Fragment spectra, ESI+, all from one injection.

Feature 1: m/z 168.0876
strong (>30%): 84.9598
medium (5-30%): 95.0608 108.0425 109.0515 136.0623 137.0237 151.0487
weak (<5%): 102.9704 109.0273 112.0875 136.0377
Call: Mass differences fit CH4O to 136.0623. Low-mass fragments fit 136.0623 C5H6N5+, 109.0515 C4H5N4+, 95.0608 C5H7N2+. No formula scored well. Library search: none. RT = 490 s

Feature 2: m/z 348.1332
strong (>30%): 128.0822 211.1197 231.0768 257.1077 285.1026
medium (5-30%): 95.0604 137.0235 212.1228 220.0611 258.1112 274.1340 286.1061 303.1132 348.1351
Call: Mass differences fit CH3NO to 303.1132, C2H2O3 to 274.1340. Low-mass fragments fit 128.0822 C5H10N3O+, 95.0604 C5H7N2+. No formula scored well. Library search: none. RT = 491 s

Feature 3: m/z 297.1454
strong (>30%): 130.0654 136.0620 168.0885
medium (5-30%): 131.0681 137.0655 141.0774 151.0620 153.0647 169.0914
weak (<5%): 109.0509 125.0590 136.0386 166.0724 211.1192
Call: Low-mass fragments fit 168.0885 C6H10N5O+, 151.0620 C6H7N4O+, 141.0774 C5H9N4O+, 136.0620 C5H6N5+, 130.0654 C9H8N+. Often a marker: 136.0620 (protonated adenine), 130.0654 (indole methylene); isomers are possible. Candidate ion formulas, none certain: C15H17N6O+ 0.43. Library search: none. RT = 492 s

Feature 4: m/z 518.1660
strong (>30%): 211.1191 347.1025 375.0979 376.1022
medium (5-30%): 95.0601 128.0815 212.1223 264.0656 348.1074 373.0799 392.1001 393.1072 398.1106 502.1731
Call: Low-mass fragments fit 128.0815 C5H10N3O+, 95.0601 C5H7N2+. No formula scored well. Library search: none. RT = 492 s

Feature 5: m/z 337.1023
strong (>30%): 137.0230 [C7H5O3+] 220.0607 [C11H10NO4+]
medium (5-30%): 130.0660 [C9H8N+] 151.0064 211.1187 218.9974 221.0641 309.0390
weak (<5%): 95.0603 138.0290 176.0709 215.9949 253.0137 312.9121
Call: Ion formula probably C15H17N2O7+. RT = 495 s

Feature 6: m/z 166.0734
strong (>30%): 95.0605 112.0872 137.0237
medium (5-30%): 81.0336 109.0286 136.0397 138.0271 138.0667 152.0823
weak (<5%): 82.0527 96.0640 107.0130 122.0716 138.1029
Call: Low-mass fragments fit 138.0667 C6H8N3O+, 109.0286 C6H5O2+, 95.0605 C5H7N2+. No formula scored well. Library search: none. RT = 501 s

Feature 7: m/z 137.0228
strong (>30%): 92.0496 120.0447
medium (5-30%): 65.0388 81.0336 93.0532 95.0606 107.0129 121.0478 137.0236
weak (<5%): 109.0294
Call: Ion formula probably C7H5O3+. Much of the strong signal is not assigned to this ion. RT = 506 s

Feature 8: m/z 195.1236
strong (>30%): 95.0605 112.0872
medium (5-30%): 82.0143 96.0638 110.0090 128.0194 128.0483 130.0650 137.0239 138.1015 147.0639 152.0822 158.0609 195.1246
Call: Low-mass fragments fit 152.0822 C7H10N3O+, 112.0872 C5H10N3+, 95.0605 C5H7N2+. Candidate ion formulas, none certain: C9H15N4O+ 0.46. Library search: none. RT = 506 s

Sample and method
Source: Pseudomonas putida
Instrument: maXis
Preparation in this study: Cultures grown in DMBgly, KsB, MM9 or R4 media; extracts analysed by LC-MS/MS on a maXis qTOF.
Medium: DMBgly
Strain: BW11M1
Project: Dataset Creation from GNPS Molcular Networking - Pseudomonas, streptomycetes, and Nocardia spp.
